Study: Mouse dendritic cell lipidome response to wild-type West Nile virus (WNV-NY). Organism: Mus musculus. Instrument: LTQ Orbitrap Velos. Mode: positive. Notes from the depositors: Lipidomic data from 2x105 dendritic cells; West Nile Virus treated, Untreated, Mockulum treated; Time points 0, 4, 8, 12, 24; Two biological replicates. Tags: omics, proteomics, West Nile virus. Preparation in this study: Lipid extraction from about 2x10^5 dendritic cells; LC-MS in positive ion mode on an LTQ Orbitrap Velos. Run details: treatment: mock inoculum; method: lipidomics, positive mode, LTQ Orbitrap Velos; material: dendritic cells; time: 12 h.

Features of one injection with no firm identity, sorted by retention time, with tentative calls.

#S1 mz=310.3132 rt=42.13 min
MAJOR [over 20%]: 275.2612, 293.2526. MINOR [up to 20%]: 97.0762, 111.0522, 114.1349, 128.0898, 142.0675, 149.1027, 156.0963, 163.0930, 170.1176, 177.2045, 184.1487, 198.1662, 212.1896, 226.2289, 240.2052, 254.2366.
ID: Tentative composition C20H40NO+. Much of the strong signal is not assigned to this ion.

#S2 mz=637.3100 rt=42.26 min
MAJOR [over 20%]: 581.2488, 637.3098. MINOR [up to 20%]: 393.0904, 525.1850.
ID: Candidate ion formulas, none certain: C33H51O8P2+, score 0.13.

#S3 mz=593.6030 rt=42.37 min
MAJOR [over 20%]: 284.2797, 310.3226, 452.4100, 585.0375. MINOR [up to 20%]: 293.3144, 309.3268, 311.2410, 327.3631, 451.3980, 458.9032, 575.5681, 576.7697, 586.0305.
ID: Tentative composition C38H77N2O2+. This scan alone may not settle the call.

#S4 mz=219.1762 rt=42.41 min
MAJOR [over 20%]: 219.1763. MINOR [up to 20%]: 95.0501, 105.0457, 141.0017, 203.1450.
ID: Tentative composition C15H23O+. This spectrum alone may not be enough to confirm it.

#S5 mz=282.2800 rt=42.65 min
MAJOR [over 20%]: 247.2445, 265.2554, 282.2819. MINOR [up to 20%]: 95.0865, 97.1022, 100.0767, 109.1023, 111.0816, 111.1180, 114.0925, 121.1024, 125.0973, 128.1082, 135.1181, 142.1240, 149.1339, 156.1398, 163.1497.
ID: Low-mass fragments fit 156.1398 C9H18NO+, 142.1240 C8H16NO+, 128.1082 C7H14NO+, 125.0973 C8H13O+, 114.0925 C6H12NO+, 111.1180 C8H15+, 111.0816 C7H11O+, 109.1023 C8H13+, 100.0767 C5H10NO+, 97.1022 C7H13+, 95.0865 C7H11+.

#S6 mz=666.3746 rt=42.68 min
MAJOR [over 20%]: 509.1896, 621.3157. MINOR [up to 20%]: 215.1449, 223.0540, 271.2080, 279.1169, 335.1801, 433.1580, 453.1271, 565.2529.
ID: Candidate ion formulas, none certain: C35H58NO7P2+, score 0.45. Precursor loses C2H7N to 621.3157.

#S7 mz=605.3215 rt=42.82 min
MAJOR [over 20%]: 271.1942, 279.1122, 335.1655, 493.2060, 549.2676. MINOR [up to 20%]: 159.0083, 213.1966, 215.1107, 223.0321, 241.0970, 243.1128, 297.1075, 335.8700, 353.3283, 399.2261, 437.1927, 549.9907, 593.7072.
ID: The ion is C33H51O6P2+. This scan alone may not settle the call.

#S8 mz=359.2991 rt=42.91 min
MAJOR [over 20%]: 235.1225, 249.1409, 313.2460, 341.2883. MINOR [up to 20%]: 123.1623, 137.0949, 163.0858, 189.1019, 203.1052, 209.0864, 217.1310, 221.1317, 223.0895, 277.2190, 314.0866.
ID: Tentative composition C24H39O2+. This scan alone may not settle the call. Much of the strong signal is not assigned to this ion.

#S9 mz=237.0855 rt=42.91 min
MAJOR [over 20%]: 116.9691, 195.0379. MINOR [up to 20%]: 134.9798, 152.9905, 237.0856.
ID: Likely calcium adduct ion: CaC8H21O3S+.

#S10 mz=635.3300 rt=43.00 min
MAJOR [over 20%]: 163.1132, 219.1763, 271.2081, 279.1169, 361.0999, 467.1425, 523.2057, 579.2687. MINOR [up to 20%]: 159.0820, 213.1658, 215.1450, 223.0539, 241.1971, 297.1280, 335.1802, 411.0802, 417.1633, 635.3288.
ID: Precursor loses C4H8 to 579.2687. Low-mass fragments fit 163.1132 C11H15O+.

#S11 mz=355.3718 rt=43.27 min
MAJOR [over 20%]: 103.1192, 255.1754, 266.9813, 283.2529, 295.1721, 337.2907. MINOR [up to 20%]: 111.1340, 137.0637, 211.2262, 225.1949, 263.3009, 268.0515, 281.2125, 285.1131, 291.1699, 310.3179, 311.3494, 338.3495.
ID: Likely siloxane background ion. This scan alone may not settle the call.

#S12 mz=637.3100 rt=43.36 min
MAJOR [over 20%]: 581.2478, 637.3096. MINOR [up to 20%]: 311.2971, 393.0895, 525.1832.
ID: Candidate ion formulas, none certain: C33H49O10S+, score 0.58. If right, neutral C33H48O10S, [M+H]+. If C33H49O10S+: fragment formulas: 581.2478 C29H41O10S+, 525.1832 C25H33O10S+, 393.0895 C15H21O10S+. Precursor loses C4H8 to 581.2478.

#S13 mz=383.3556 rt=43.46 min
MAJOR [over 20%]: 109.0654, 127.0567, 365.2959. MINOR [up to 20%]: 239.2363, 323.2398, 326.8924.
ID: C24H47O3+; most likely C24H46O3 as [M+H]+. No structure assigned. Much of the strong signal is not assigned to this ion.

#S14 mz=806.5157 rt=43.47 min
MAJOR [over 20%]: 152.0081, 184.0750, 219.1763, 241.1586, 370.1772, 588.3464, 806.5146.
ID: [M+Na]+ of C48H69N3O6; a weak lead is CC(C)Cc1cc(Cn2c(=O)n(Cc3cc(CC(C)C)c(O)c(C(C)(C)C)c3)c(=O)n(Cc3cc(CC(C)C)c(O)c(C(C)(C)C)c3)c2=O)cc(C(C)(C)C)c1O or something close to it.
Possible structures for C48H69N3O6 [M+Na]+ (probability): Irganox 3114, CC(C)(C)c1cc(Cn2c(=O)n(Cc3cc(C(C)(C)C)c(O)c(C(C)(C)C)c3)c(=O)n(Cc3cc(C(C)(C)C)c(O)c(C(C)(C)C)c3)c2=O)cc(C(C)(C)C)c1O 0.30; CC(C)Cc1cc(Cn2c(=O)n(Cc3cc(CC(C)C)c(O)c(C(C)(C)C)c3)c(=O)n(Cc3cc(CC(C)C)c(O)c(C(C)(C)C)c3)c2=O)cc(C(C)(C)C)c1O 0.03; not listed 0.67
Assigned peaks: 152.0081: C3H3N3NaO3+; 184.0750: C10H11NNaO+; 219.1763: C15H23O+; 241.1586: C15H22NaO+; 370.1772: C18H25N3NaO4+; 806.5146: precursor

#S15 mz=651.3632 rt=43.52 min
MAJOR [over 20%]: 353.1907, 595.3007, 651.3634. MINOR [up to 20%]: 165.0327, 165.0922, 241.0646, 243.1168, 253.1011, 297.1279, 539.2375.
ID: Candidate ion formulas, none certain: C35H57O7P2+, score 0.68. If right, neutral C35H56O7P2, [M+H]+. If C35H57O7P2+: assigned ions: 595.3007 C31H49O7P2+, 539.2375 C27H41O7P2+, 353.1907 C19H30O4P+, 297.1279 C15H22O4P+, 241.0646 C11H14O4P+, 165.0327 C5H10O4P+. Precursor loses C4H8 to 595.3007.

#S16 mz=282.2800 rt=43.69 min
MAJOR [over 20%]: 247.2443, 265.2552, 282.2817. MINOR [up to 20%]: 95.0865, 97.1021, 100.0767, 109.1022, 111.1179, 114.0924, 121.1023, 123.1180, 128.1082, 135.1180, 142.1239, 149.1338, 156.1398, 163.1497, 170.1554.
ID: Low-mass fragments fit 170.1554 C10H20NO+, 156.1398 C9H18NO+, 142.1239 C8H16NO+, 128.1082 C7H14NO+, 123.1180 C9H15+, 114.0924 C6H12NO+, 111.1179 C8H15+, 109.1022 C8H13+, 100.0767 C5H10NO+, 97.1021 C7H13+, 95.0865 C7H11+.

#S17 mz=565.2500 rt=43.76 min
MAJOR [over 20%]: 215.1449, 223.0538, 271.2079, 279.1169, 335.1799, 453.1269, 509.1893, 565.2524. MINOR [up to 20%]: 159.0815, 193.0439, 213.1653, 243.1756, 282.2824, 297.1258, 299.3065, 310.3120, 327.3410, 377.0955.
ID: Tentative composition C29H43O7P2+.
Assigned peaks: 159.0815: C11H11O+; 213.1653: C16H21+; 215.1449: C15H19O+; 223.0538: C11H12O3P+; 243.1756: C17H23O+; 271.2079: C19H27O+; 279.1169: C15H20O3P+; 335.1799: C19H28O3P+; 377.0955: C15H23O7P2+ (C14H20 lost); 453.1269: C21H27O7P2+ (C8H16 lost); 509.1893: C25H35O7P2+ (C4H8 lost); 565.2524: precursor

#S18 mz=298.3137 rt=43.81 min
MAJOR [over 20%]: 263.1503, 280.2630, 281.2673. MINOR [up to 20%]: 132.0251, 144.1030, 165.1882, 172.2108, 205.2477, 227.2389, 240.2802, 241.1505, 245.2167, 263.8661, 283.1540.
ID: Tentative composition C19H40NO+.

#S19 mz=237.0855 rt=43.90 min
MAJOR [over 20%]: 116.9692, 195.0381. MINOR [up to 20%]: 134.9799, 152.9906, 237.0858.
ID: Likely calcium adduct ion: CaC8H21O3S+.

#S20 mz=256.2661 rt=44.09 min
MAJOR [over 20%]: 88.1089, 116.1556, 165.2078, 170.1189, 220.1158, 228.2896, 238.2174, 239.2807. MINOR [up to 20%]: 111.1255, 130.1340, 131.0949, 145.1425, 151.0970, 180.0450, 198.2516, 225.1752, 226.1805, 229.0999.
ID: Tentative composition C16H34NO+. This scan alone may not settle the call. Much of the strong signal is not assigned to this ion.

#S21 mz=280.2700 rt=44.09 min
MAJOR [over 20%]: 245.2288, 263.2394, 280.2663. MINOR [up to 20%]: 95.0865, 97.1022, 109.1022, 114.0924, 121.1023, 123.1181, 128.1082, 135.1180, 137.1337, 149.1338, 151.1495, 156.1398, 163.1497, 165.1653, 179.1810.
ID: No annotation.

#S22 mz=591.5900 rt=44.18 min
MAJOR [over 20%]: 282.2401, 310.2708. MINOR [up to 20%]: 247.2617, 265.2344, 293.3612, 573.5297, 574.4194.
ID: Tentative composition C38H75N2O2+. This scan alone may not settle the call. Much of the strong signal is not assigned to this ion.

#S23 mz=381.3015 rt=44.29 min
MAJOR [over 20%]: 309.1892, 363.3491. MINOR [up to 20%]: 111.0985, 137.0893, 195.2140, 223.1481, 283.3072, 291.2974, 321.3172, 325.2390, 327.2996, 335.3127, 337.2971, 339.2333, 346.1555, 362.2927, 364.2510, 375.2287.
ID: Tentative composition C21H42NaO4+. Another ion of the same compound would help confirm this.

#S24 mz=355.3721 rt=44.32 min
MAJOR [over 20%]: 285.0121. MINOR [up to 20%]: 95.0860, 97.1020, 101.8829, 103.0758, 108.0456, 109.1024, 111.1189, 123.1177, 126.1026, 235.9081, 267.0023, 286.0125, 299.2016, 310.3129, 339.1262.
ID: Likely siloxane background ion.

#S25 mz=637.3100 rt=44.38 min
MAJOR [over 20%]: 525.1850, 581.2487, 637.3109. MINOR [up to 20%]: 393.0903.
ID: Candidate ion formulas, none certain: C33H49O10S+, score 0.56. If right, neutral C33H48O10S, [M+H]+. If C33H49O10S+: fragments: 581.2487 C29H41O10S+, 525.1850 C25H33O10S+, 393.0903 C15H21O10S+. Precursor loses C4H8 to 581.2487.
